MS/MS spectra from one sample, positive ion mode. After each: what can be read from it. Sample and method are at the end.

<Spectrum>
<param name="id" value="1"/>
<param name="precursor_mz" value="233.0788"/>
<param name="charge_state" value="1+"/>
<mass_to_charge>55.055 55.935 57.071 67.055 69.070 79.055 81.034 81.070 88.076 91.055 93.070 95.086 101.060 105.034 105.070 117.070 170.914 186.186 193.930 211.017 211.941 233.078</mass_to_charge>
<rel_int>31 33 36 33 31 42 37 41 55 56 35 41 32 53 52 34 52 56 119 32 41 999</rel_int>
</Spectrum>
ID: Ion formula probably C11H14NaO4+. A better scan would help confirm this. (p = 0.83). RT 144 s.
Assigned peaks: 55.055 = C4H7+ (C7H7NaO4 lost); 57.071 = C4H9+ (C7H5NaO4 lost); 67.055 = C5H7+ (C6H7NaO4 lost); 69.070 = C5H9+ (C6H5NaO4 lost); 79.055 = C6H7+ (C5H7NaO4 lost); 81.034 = C5H5O+ (C6H9NaO3 lost); 81.070 = C6H9+ (C5H5NaO4 lost); 91.055 = C7H7+ (C4H7NaO4 lost); 93.070 = C7H9+ (C4H5NaO4 lost); 95.086 = C7H11+ (C4H3NaO4 lost); 101.060 = C5H9O2+ (C6H5NaO2 lost); 105.034 = C7H5O+ (C4H9NaO3 lost); 105.070 = C8H9+ (C3H5NaO4 lost); 117.070 = C9H9+ (C2H5NaO4 lost); 233.078 = precursor
Ranked candidates for C11H14O4 [M+Na]+: 0.18 Dimethyl carbate, COC(=O)C1C2C=CC(C2)C1C(=O)OC; 0.82 not listed

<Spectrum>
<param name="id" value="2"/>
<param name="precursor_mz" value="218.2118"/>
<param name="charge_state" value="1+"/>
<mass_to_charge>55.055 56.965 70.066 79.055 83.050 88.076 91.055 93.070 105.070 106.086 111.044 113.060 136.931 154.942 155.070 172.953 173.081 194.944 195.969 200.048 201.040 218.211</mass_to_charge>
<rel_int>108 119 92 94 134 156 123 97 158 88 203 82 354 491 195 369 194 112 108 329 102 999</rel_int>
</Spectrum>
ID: Ion formula probably C12H28NO2+. Some main peaks are unassigned, so the spectrum may be mixed. RT 142 s.

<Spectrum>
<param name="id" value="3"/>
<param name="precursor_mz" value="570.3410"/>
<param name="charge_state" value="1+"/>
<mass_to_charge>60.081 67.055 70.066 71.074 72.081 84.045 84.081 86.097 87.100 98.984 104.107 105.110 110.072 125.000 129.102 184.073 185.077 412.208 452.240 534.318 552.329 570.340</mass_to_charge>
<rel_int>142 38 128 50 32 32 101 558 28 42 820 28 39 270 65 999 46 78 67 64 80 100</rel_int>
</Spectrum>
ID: Tentatively the lipid LPC 18:1;O3 (C26H52NO10P, [M+H]+). (p = 0.92). RT 144 s.
Assigned peaks: 60.081 = C3H10N+; 70.066 = C4H8N+; 84.081 = C5H10N+; 86.097 = C5H12N+; 98.984 = H4O4P+; 104.107 = C5H14NO+; 125.000 = C2H6O4P+; 184.073 = C5H15NO4P+; 452.240 = C20H39NO8P+ (C6H14O2 lost); 534.318 = C26H49NO8P+ (2 H2O lost); 552.329 = C26H51NO9P+ (H2O lost); 570.340 = precursor

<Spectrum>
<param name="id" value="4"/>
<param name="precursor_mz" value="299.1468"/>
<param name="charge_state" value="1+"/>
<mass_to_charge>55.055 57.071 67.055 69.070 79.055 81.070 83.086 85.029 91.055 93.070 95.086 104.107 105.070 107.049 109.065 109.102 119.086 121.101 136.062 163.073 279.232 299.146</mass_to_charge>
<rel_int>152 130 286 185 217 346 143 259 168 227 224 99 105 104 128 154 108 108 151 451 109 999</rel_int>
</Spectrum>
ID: Small ions: 121.101 C9H13+, 119.086 C9H11+, 109.102 C8H13+, 107.049 C7H7O+, 105.070 C8H9+, 104.107 C5H14NO+, 95.086 C7H11+, 93.070 C7H9+, 91.055 C7H7+, 85.029 C4H5O2+, 83.086 C6H11+, 81.070 C6H9+, 79.055 C6H7+, 69.070 C5H9+, 67.055 C5H7+, 57.071 C4H9+, 55.055 C4H7+. Commonly read as 104.107 (choline), 91.055 (benzyl or tropylium), though other structures fit. No confident formula. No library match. RT 142 s.

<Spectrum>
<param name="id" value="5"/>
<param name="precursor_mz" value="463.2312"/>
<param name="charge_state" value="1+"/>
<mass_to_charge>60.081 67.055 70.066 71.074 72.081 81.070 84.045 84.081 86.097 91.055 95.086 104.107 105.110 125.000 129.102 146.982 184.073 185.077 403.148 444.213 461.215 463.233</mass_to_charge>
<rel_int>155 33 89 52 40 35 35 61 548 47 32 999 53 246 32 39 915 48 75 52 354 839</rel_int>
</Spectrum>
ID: Small ions: 104.107 C5H14NO+, 86.097 C5H12N+, 84.081 C5H10N+, 70.066 C4H8N+, 60.081 C3H10N+. Commonly read as 104.107 (choline), though other structures fit. No confident formula. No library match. RT 142 s.

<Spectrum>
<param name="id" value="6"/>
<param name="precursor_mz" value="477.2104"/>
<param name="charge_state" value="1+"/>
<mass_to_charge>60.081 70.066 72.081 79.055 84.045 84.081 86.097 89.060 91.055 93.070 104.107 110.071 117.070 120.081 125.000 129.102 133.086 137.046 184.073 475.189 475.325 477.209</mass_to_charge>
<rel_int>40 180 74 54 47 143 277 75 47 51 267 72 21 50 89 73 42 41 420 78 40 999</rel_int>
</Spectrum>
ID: Small ions: 120.081 C8H10N+, 117.070 C9H9+, 110.071 C5H8N3+, 104.107 C5H14NO+, 93.070 C7H9+, 91.055 C7H7+, 89.060 C4H9O2+, 86.097 C5H12N+, 84.081 C5H10N+, 84.045 C4H6NO+, 79.055 C6H7+, 72.081 C4H10N+, 70.066 C4H8N+, 60.081 C3H10N+. Commonly read as 110.071 (histidine immonium), 104.107 (choline), 89.060 (polyethylene glycol unit), though other structures fit. No confident formula. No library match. RT 143 s.

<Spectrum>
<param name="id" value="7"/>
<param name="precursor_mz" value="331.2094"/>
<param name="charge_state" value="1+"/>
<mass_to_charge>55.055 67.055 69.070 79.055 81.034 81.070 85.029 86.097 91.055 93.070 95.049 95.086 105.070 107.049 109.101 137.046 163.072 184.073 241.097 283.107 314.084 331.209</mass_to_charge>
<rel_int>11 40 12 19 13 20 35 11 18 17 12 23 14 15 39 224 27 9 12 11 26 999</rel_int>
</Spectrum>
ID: Tentatively PPG (5), CC(O)COC(C)COC(C)COC(C)COC(C)CO or a related isomer (C15H32O6, [M+Na]+). Another ion of the same compound would help confirm this. (p = 0.52). RT 143 s.
Assigned peaks: 55.055 = C4H7+; 67.055 = C5H7+; 69.070 = C5H9+; 79.055 = C6H7+; 81.034 = C5H5O+; 81.070 = C6H9+; 85.029 = C4H5O2+; 91.055 = C7H7+; 93.070 = C7H9+; 95.049 = C6H7O+; 95.086 = C7H11+; 105.070 = C8H9+; 107.049 = C7H7O+; 109.101 = C8H13+; 137.046 = C4H9O5+ (C11H23NaO lost); 331.209 = precursor

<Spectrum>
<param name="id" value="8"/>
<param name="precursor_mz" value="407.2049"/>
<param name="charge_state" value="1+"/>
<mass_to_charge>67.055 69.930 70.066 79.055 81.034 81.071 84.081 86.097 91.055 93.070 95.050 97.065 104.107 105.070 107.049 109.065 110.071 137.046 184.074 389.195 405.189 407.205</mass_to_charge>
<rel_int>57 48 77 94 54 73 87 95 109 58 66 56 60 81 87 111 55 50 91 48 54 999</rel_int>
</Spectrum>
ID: Small ions: 137.046 C5H5N4O+, 110.071 C5H8N3+, 107.049 C7H7O+, 105.070 C8H9+, 104.107 C5H14NO+, 97.065 C6H9O+, 95.050 C6H7O+, 93.070 C7H9+, 91.055 C7H7+, 86.097 C5H12N+, 84.081 C5H10N+, 81.071 C6H9+, 81.034 C5H5O+, 79.055 C6H7+, 70.066 C4H8N+, 67.055 C5H7+. Commonly read as 110.071 (histidine immonium), 104.107 (choline), 91.055 (benzyl or tropylium), though other structures fit. No confident formula. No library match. RT 143 s.

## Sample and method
Source: Mus musculus
Mass spectrometer: Q Exactive
Extract: methanol-water (1:1)
Material: heart slices
Latitude and longitude as deposited: 35.19 N, 97.44 W
Method: C8 column, positive mode, Q Exactive
Data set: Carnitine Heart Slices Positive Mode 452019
